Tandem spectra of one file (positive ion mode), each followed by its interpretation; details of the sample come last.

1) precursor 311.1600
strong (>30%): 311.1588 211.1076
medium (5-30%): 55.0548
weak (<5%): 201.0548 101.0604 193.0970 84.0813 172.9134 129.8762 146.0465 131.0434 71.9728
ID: Ion formula probably C15H23N2O5+. A better scan would help confirm this. Estimated probability 0.70. RT 135 s.
Assigned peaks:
m/z 311.1588 C15H23N2O5+ precursor
m/z 211.1076 C10H15N2O3+
m/z 201.0548 C12H9O3+
m/z 193.0970 C10H13N2O2+
m/z 101.0604 C5H9O2+
m/z 84.0813 C5H10N+
m/z 55.0548 C4H7+

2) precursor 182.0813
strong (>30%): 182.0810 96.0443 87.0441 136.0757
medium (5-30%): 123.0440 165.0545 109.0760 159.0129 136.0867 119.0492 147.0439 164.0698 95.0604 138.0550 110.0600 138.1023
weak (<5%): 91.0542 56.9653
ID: [M+H]+ of C9H11NO3; best candidate, uncertain: Tyrosine, NC(Cc1ccc(O)cc1)C(=O)O. Estimated probability 0.64. RT 19 s.
Assigned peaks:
m/z 182.0810 C9H12NO3+ precursor
m/z 165.0545 C9H9O3+ loss of NH3
m/z 164.0698 C9H10NO2+ loss of H2O
m/z 147.0439 C9H7O2+ loss of H2O + NH3
m/z 138.0550 C7H8NO2+ loss of C2H4O
m/z 136.0757 C8H10NO+ loss of CH2O2
m/z 123.0440 C7H7O2+ loss of C2H5NO
m/z 119.0492 C8H7O+ loss of CH5NO2
m/z 110.0600 C6H8NO+ loss of C3H4O2
m/z 96.0443 C5H6NO+ loss of C4H6O2
m/z 91.0542 C7H7+ loss of C2H5NO3
m/z 87.0441 C4H7O2+ loss of C5H5NO
Ranked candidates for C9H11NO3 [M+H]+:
Tyrosine, NC(Cc1ccc(O)cc1)C(=O)O: 0.64
none of these: 0.36

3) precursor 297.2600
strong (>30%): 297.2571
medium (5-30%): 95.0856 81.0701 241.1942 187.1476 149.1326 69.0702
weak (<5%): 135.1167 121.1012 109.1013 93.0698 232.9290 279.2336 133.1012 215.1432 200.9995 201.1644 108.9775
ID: Low-mass fragments fit 109.1013 C8H13+, 95.0856 C7H11+, 93.0698 C7H9+, 81.0701 C6H9+, 69.0702 C5H9+. RT 349 s.

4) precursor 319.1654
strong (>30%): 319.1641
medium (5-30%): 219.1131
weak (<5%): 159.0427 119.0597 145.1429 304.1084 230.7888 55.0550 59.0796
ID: Ion C17H23N2O4+, likely [M+H]+ of C17H22N2O4; structure open. A better scan would help confirm this. Estimated probability 0.74. RT 141 s.
Assigned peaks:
m/z 319.1641 C17H23N2O4+ precursor
m/z 219.1131 C12H15N2O2+
m/z 119.0597 C7H7N2+
m/z 55.0550 C4H7+

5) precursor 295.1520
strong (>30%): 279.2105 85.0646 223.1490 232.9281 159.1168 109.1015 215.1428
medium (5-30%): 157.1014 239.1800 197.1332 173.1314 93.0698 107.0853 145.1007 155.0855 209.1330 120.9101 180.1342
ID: Low-mass fragments fit 159.1168 C12H15+, 157.1014 C12H13+, 155.0855 C12H11+, 145.1007 C11H13+, 109.1015 C8H13+, 107.0853 C8H11+, 93.0698 C7H9+. RT 198 s.

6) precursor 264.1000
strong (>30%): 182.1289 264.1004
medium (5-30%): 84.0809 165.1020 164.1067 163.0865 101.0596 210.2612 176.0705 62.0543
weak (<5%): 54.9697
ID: Low-mass fragments fit 101.0596 C5H9O2+, 84.0809 C5H10N+. RT 39 s.

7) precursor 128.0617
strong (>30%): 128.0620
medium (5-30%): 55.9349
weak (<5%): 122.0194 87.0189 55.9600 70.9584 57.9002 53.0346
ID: Reads as inorganic or metal-containing ion. A better scan would help confirm this. Estimated probability 0.71. RT 272 s.

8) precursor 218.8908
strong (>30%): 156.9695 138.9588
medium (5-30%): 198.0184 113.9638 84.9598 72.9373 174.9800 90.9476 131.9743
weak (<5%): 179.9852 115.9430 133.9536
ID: Reads as inorganic or metal-containing ion. Estimated probability 0.80. RT 725 s.

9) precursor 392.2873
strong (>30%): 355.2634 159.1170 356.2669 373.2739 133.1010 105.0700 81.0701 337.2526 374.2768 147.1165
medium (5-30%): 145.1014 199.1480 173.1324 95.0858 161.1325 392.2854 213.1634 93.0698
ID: Ion C24H39O4+, likely [M+H]+ of C24H38O4; structure open. Likely class: Steroids and steroid derivatives. What was isolated is the M+1 isotope of that ion. Estimated probability 0.76. RT 279 s.

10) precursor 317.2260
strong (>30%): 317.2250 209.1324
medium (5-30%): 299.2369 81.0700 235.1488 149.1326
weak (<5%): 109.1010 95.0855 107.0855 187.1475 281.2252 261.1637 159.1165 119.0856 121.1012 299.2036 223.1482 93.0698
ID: Precursor loses C4H8 to 261.1637. Low-mass fragments fit 159.1165 C12H15+, 149.1326 C11H17+, 121.1012 C9H13+, 119.0856 C9H11+, 109.1010 C8H13+, 107.0855 C8H11+, 95.0855 C7H11+, 93.0698 C7H9+, 81.0700 C6H9+. RT 278 s.

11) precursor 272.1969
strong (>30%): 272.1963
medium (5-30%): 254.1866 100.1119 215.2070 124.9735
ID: Ion formula probably C13H26N3O3+. Estimated probability 0.53. RT 193 s.
Assigned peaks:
m/z 272.1963 C13H26N3O3+ precursor
m/z 254.1866 C13H24N3O2+ loss of H2O
m/z 100.1119 C6H14N+

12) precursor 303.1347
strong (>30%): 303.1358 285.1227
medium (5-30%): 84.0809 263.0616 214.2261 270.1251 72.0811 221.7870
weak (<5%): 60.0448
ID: Candidate ion formulas, none certain: C16H19N2O4+ 0.68. Top candidate: [M+H]+ of C16H18N2O4. If C16H19N2O4+: fragments: 285.1227 C16H17N2O3+, 84.0809 C5H10N+, 72.0811 C4H10N+, 60.0448 C2H6NO+. RT 132 s.

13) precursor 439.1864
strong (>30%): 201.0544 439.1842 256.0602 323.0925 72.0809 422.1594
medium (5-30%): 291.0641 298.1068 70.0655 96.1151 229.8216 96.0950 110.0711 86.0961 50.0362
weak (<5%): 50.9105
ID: Ion C24H27N2O6+, likely [M+H]+ of C24H26N2O6; structure open. Estimated probability 0.85. RT 177 s.
Assigned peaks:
m/z 439.1842 C24H27N2O6+ precursor
m/z 422.1594 C24H24NO6+ loss of NH3
m/z 323.0925 C19H15O5+
m/z 298.1068 C17H16NO4+
m/z 291.0641 C18H11O4+
m/z 256.0602 C14H10NO4+
m/z 201.0544 C12H9O3+
m/z 86.0961 C5H12N+
m/z 72.0809 C4H10N+
m/z 70.0655 C4H8N+

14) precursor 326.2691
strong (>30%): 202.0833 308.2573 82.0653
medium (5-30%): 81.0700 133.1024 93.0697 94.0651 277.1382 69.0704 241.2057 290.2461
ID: Ion C19H36NO3+, likely [M+H]+ of C19H35NO3; structure open. Some main peaks are unassigned, so the spectrum may be mixed. RT 233 s.

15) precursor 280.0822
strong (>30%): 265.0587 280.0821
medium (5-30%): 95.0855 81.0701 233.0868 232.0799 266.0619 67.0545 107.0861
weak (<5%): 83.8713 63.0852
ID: Candidate ion formulas, none certain: C14H18NOS2+ 0.65; C13H14NO6+ 0.35. Top candidate: [M+H]+ of C14H17NOS2. If C14H18NOS2+: main product ions: 232.0799 C13H14NOS+, 107.0861 C8H11+, 95.0855 C7H11+, 81.0701 C6H9+, 67.0545 C5H7+. RT 335 s.

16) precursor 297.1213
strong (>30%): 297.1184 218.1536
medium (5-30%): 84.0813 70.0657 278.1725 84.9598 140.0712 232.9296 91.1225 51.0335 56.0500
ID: Low-mass fragments fit 140.0712 C7H10NO2+, 84.0813 C5H10N+, 70.0657 C4H8N+, 56.0500 C3H6N+. RT 149 s.

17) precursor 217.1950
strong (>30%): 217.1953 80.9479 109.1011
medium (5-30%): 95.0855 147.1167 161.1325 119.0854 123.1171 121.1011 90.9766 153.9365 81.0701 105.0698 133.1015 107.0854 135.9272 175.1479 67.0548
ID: Composition C16H25+; not identified further. Estimated probability 1.00. RT 448 s.
Assigned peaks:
m/z 217.1953 C16H25+ precursor
m/z 175.1479 C13H19+ loss of C3H6
m/z 161.1325 C12H17+ loss of C4H8
m/z 147.1167 C11H15+ loss of C5H10
m/z 133.1015 C10H13+ loss of C6H12
m/z 123.1171 C9H15+ loss of C7H10
m/z 121.1011 C9H13+ loss of C7H12
m/z 119.0854 C9H11+ loss of C7H14
m/z 109.1011 C8H13+
m/z 107.0854 C8H11+
m/z 105.0698 C8H9+
m/z 95.0855 C7H11+
m/z 81.0701 C6H9+
m/z 67.0548 C5H7+

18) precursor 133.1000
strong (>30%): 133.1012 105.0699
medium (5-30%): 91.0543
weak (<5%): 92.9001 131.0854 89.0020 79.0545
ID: Precursor loses C2H4 to 105.0699, C3H6 to 91.0543. Low-mass fragments fit 131.0854 C10H11+, 105.0699 C8H9+, 91.0543 C7H7+. RT 383 s.

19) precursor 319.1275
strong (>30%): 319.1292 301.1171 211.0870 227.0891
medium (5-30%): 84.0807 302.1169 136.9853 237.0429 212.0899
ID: Ion C16H19N2O5+, likely [M+H]+ of C16H18N2O5; structure open. Estimated probability 0.77. RT 36 s.
Assigned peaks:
m/z 319.1292 C16H19N2O5+ precursor
m/z 301.1171 C16H17N2O4+ loss of H2O
m/z 211.0870 C13H11N2O+
m/z 84.0807 C5H10N+
Ranked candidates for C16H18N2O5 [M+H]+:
1-(9H-pyrido[3,4-b]indol-1-yl)pentane-1,2,3,4,5-pentol, OCC(O)C(O)C(O)C(O)c1nccc2c1[nH]c1ccccc12 (in silico): 0.11
OCc1cc2c([nH]c3ccccc32)c(C(O)C(O)C(O)CO)n1: 0.06
1-(1H-perimidin-2-yl)pentane-1,2,3,4,5-pentol, OCC(O)C(O)C(O)C(O)C1=Nc2cccc3cccc(c23)N1: 0.04
none of these: 0.79

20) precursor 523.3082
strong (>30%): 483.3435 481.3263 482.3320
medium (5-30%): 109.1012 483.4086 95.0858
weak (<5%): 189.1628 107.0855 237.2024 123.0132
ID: Low-mass fragments fit 109.1012 C8H13+, 95.0858 C7H11+. RT 326 s.

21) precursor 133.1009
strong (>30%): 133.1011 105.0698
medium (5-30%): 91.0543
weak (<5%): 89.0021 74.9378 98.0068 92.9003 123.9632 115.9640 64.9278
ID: Composition C10H13+; not identified further. A better scan would help confirm this. Estimated probability 0.98. RT 298 s.
Assigned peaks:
m/z 133.1011 C10H13+ precursor
m/z 105.0698 C8H9+ loss of C2H4
m/z 91.0543 C7H7+ loss of C3H6
Ranked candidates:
4-tert-Butylphenol, CC(C)(C)c1ccc(O)cc1 as [M+H-H2O]+: 0.16
Cuminyl alcohol, CC(C)c1ccc(CO)cc1 as [M+H-H2O]+: 0.05
2-Methyl-1-phenylpropan-2-ol, CC(C)(O)Cc1ccccc1 as [M+H-H2O]+: 0.05
Dicyclopentadiene, C1=CC2C3C=CC(C3)C2C1 as [M+H]+: 0.04
none of these: 0.70

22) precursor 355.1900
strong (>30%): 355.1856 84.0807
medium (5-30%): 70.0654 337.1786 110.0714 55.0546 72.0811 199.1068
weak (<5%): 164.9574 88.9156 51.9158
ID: Precursor loses H2O to 337.1786. Low-mass fragments fit 84.0807 C5H10N+, 72.0811 C4H10N+, 70.0654 C4H8N+, 55.0546 C4H7+. RT 31 s.

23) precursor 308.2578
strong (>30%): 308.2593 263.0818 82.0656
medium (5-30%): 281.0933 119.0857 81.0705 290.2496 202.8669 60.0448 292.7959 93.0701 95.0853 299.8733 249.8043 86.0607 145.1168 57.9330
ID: Ion formula probably C19H34NO2+. This ion alone may not settle the call. RT 233 s.

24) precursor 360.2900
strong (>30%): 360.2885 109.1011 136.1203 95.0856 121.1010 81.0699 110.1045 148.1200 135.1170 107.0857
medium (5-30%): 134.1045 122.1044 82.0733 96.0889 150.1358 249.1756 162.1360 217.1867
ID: Ion formula probably C23H38NO2+. A better scan would help confirm this. RT 347 s.

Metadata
Organism or sample type: Rattus
Mass spectrometer: Q Exactive
Preparation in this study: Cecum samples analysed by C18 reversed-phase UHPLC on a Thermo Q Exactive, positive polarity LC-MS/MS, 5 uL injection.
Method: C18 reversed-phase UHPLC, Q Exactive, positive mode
Material: cecum
Data set: SEED - Rat Cecum
Tags: SEED, CMI, rat, cecum
MassIVE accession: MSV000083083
